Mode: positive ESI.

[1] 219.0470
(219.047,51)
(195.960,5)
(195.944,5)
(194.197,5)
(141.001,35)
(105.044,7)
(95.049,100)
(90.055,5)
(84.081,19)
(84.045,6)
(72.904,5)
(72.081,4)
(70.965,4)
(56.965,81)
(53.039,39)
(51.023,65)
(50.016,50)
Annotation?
Losses from the precursor: C6H6 to 141.001. Low-mass fragments fit 95.049 C6H7O+, 53.039 C4H5+, 51.023 C4H3+. Retention time: 95 s.

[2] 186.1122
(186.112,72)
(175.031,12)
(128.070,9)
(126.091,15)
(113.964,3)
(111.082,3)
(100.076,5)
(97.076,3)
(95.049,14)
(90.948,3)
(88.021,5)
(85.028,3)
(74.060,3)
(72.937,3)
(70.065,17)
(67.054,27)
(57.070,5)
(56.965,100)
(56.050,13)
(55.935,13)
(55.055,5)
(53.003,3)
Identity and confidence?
Best ion formula, uncertain: C9H16NO3+. A better scan would help confirm this. Retention time: 95 s.

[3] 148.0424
(148.043,53) C5H10NO2S+ (precursor)
(130.086,15)
(130.050,31)
(121.015,3)
(120.011,52) C3H6NO2S+ loss of C2H4
(119.001,2)
(102.092,7)
(102.055,9) C4H8NO2+ loss of CH2S
(102.001,9) C3H4NOS+ loss of C2H6O
(97.008,19)
(91.054,15)
(88.039,2)
(88.021,13) C3H6NS+ loss of C2H4O2
(85.047,3)
(84.081,38) C5H10N+ loss of O2S
(84.044,63) C4H6NO+ loss of CH4OS
(75.027,3)
(74.024,100) C2H4NO2+ loss of C3H6S
(74.006,99) C2H4NS+ loss of C3H6O2
(65.039,11) C5H5+ loss of H5NO2S
(60.958,3)
(57.070,2)
(56.965,52)
(56.050,27) C3H6N+ loss of C2H4O2S
(55.055,6) C4H7+ loss of CH3NO2S
(53.039,2)
(53.002,9) C3HO+ loss of C2H9NOS
(50.015,6)
Best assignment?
Best ion formula, uncertain: C5H10NO2S+. (p = 0.90). Retention time: 90 s.

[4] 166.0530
(166.053,10) C5H12NO3S+ (precursor)
(149.027,8) C5H9O3S+ loss of NH3
(139.039,4)
(120.981,3)
(119.952,2)
(102.970,4)
(102.055,10) C4H8NO2+ loss of CH4OS
(84.960,15)
(84.045,3)
(75.027,18)
(74.975,2)
(74.024,69) C2H4NO2+ loss of C3H8OS
(71.952,3)
(70.065,4)
(60.025,1)
(58.066,2)
(57.070,4)
(56.965,100)
(56.050,58) C3H6N+ loss of C2H6O3S
(53.003,2)
(50.015,3)
Best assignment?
Composition C5H12NO3S+; not identified further. (p = 1.00). Retention time: 90 s.

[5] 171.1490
(171.149,48) C9H19N2O+ (precursor)
(138.904,5)
(95.049,8)
(89.071,39) C3H9N2O+ loss of C6H10
(84.069,4)
(84.044,8) C4H6NO+ loss of C5H13N
(83.085,19) C6H11+ loss of C3H8N2O
(72.044,80) C3H6NO+ loss of C6H13N
(69.070,5) C5H9+ loss of C4H10N2O
(68.049,6) C4H6N+ loss of C5H13NO
(57.070,5) C4H9+ loss of C5H10N2O
(56.965,100)
(55.055,57) C4H7+ loss of C5H12N2O
(54.964,4)
(53.039,6) C4H5+ loss of C5H14N2O
(53.003,6) C3HO+ loss of C6H18N2
(51.023,6) C4H3+ loss of C5H16N2O
(50.027,4)
Best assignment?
C9H19N2O+; most likely C9H18N2O as [M+H]+. No structure assigned. (p = 0.93). Retention time: 92 s.
Structure candidates for C9H18N2O [M+H]+, most likely first: 3-Cyclohexyl-1,1-dimethylurea, CN(C)C(=O)NC1CCCCC1 (0.38); something else (0.62)

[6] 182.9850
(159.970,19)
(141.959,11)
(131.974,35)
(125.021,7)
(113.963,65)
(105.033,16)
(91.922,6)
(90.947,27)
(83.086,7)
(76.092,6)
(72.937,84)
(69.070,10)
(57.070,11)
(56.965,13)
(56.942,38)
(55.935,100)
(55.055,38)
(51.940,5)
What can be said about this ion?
Likely inorganic or metal-containing ion. (p = 0.80). Retention time: 97 s.

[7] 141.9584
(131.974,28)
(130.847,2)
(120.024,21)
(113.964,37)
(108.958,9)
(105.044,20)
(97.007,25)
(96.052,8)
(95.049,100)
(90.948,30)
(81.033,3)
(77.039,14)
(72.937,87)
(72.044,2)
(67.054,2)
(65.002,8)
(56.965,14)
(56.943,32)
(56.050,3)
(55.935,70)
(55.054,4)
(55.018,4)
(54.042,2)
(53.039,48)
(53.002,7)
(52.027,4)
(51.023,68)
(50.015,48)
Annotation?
Likely iron adduct ion: FeC3H4NO2+. (p = 0.97). Retention time: 92 s.

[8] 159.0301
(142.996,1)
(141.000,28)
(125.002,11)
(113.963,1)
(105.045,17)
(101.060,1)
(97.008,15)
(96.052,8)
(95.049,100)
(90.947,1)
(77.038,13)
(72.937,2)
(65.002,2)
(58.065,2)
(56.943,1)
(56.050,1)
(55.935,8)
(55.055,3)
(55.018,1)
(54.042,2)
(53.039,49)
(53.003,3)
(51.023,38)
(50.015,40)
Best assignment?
Composition C6H8NO2S+; not identified further. Class: Benzene and substituted derivatives. What was isolated is the M+1 isotope of that ion. (p = 0.98). Retention time: 92 s.

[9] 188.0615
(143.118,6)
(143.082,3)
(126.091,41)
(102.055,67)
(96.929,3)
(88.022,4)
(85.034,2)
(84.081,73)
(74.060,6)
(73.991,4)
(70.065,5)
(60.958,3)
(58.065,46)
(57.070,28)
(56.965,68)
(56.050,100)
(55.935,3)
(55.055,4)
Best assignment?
Low-mass fragments fit 126.091 C7H12NO+. Retention time: 93 s.

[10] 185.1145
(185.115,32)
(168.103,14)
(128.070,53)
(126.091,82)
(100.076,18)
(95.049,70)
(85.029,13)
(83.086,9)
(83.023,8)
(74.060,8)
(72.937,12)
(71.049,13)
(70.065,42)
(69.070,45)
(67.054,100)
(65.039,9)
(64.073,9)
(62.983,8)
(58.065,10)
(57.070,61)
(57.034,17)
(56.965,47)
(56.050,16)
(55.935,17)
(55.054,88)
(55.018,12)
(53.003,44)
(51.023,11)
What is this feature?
Low-mass fragments fit 128.070 C6H10NO2+, 126.091 C7H12NO+, 57.070 C4H9+. Retention time: 97 s.

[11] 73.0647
(57.058,28)
(56.058,9)
(56.050,24)
(55.055,100) C4H7+ loss of H2O
(53.039,4)
(53.003,2)
What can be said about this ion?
C4H9O+; most likely C4H8O as [M+H]+. No structure assigned. Class: Organooxygen compounds. (p = 0.97). Retention time: 93 s.
Structure candidates for C4H8O [M+H]+, most likely first: 2-methylpropanal, CC(C)C=O (0.34); Butanone, CCC(C)=O (0.11); something else (0.55)

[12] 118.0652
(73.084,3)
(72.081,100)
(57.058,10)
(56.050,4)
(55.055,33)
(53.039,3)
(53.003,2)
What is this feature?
Composition C8H8N+; not identified further. Much of the strong signal is not assigned to this ion. Retention time: 91 s.

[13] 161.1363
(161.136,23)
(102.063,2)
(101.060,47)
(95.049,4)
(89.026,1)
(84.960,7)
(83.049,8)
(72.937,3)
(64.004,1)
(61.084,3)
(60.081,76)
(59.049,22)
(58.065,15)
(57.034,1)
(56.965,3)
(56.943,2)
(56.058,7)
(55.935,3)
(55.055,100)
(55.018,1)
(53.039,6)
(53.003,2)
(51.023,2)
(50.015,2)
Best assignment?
Composition C8H18NO2+; not identified further. What was isolated is the M+1 isotope of that ion. (p = 0.95). Retention time: 98 s.

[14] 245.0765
(245.076,8) C9H13N2O6+ (precursor)
(210.059,9)
(209.056,100) C9H9N2O4+ loss of 2 H2O
(191.045,38) C9H7N2O3+ loss of 3 H2O
(179.045,26) C8H7N2O3+ loss of CH6O3
(167.045,11) C7H7N2O3+ loss of C2H6O3
(166.050,4) C8H8NO3+ loss of CH5NO3
(163.050,17) C8H7N2O2+ loss of CH6O4
(155.045,41) C6H7N2O3+ loss of C3H6O3
(151.050,7) C7H7N2O2+ loss of C2H6O4
(148.039,8) C8H6NO2+ loss of CH7NO4
(139.050,5) C6H7N2O2+ loss of C3H6O4
(125.035,56) C5H5N2O2+ loss of C4H8O4
(120.044,9) C7H6NO+ loss of C2H7NO5
(114.055,9) C5H8NO2+ loss of C4H5NO4
(112.050,17)
(112.039,4) C5H6NO2+ loss of C4H7NO4
(110.060,4)
(100.039,56) C4H6NO2+ loss of C5H7NO4
(96.044,11) C5H6NO+ loss of C4H7NO5
(92.050,10) C6H6N+ loss of C3H7NO6
(84.044,14) C4H6NO+ loss of C5H7NO5
(80.050,9) C5H6N+ loss of C4H7NO6
(68.050,16) C4H6N+ loss of C5H7NO6
(56.965,65)
(55.018,14) C3H3O+ loss of C6H10N2O5
(54.034,19) C3H4N+ loss of C6H9NO6
(53.002,9) C3HO+ loss of C6H12N2O5
Identity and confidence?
[M+H]+ of C9H12N2O6; best candidate, uncertain: Pseudouridine, O=c1[nH]cc(C2OC(CO)C(O)C2O)c(=O)[nH]1. (p = 0.67). Retention time: 91 s.
Structure candidates for C9H12N2O6 [M+H]+, most likely first: Pseudouridine, O=c1[nH]cc(C2OC(CO)C(O)C2O)c(=O)[nH]1 (0.67); O=c1[nH]c(=O)c(C2NC(CO)C(O)C2O)co1 (0.07); 5-(3,4,5-trihydroxyoxan-2-yl)-1H-pyrimidine-2,4-dione, O=c1[nH]cc(C2OCC(O)C(O)C2O)c(=O)[nH]1 (0.07); O=c1[nH]cc(C2(O)CC(O)C(CO)O2)c(=O)[nH]1 (0.04); something else (0.15)

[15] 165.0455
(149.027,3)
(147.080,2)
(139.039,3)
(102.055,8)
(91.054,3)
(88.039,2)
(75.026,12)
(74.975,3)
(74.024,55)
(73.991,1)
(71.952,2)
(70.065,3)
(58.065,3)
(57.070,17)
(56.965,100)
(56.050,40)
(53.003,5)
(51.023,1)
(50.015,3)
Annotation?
Low-mass fragments fit 102.055 C4H8NO2+, 74.024 C2H4NO2+. Retention time: 92 s.

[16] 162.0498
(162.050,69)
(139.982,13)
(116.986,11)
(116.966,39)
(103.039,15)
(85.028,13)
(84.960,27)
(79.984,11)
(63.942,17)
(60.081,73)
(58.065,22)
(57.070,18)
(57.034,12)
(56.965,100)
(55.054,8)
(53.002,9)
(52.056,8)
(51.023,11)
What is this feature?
Unassigned. Retention time: 94 s.

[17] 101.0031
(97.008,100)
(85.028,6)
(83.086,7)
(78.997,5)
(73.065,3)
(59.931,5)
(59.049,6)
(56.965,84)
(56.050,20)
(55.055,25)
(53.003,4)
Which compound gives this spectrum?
Composition C2H6NaOS+; not identified further. Another ion of the same compound would help confirm this. Much of the strong signal is not assigned to this ion. Retention time: 96 s.

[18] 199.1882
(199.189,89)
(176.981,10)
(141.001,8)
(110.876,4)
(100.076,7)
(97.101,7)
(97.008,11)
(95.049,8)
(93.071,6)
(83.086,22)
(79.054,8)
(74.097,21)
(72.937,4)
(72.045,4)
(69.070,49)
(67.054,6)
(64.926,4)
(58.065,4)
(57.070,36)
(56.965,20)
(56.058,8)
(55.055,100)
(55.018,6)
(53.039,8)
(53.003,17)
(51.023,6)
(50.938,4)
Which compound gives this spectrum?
C12H24NO+; most likely C12H23NO as [M+H]+. No structure assigned. What was isolated is the M+1 isotope of that ion. (p = 0.92). Retention time: 94 s.

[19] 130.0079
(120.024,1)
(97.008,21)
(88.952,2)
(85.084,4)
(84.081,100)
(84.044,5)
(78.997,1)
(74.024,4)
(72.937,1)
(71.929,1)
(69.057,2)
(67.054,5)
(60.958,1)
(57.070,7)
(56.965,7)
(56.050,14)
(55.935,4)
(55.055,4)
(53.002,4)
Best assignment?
Unassigned. Retention time: 96 s.

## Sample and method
Organism: Homo sapiens
Instrument: Q Exactive
Clinical group: first episode psychosis
Material: plasma
Study: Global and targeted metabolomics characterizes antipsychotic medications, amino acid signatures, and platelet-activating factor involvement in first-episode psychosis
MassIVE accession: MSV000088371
